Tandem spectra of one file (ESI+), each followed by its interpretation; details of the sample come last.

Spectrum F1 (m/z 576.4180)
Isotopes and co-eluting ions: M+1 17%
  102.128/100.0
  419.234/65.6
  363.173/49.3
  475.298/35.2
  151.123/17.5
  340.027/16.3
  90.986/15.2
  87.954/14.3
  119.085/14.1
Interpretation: Low-mass fragments fit 151.123 C9H15N2+, 102.128 C6H16N+. Retention time: 6.6 min. CE 25.

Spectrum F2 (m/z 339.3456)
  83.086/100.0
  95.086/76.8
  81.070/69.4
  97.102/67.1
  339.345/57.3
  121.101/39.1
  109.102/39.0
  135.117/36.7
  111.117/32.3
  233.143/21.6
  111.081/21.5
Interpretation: Ion formula C22H44NO+; adduct and structure open. The selected precursor is its M+1 isotope peak. The spectrum may be mixed. Retention time: 6.8 min. CE 25.

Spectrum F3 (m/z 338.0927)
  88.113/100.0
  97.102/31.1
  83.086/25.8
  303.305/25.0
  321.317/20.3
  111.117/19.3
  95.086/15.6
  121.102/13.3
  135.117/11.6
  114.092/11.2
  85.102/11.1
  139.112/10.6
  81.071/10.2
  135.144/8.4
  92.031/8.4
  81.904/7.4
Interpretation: Low-mass fragments fit 139.112 C9H15O+, 135.117 C10H15+, 121.102 C9H13+, 114.092 C6H12NO+, 111.117 C8H15+, 97.102 C7H13+, 95.086 C7H11+, 88.113 C5H14N+, 85.102 C6H13+, 83.086 C6H11+. The spectrum may be mixed. Retention time: 6.7 min. CE 25.

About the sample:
Source: Homo sapiens
Instrument: Thermo Q Exactive Orbitrap
Medium: DMEM with 10% fetal bovine serum
Strain: RCC4
Method: positive ion mode
Material: renal cancer cells
Genotype: STBD1 knockdown (shSTBD1)
Extract: methanol-chloroform lipid extraction
Data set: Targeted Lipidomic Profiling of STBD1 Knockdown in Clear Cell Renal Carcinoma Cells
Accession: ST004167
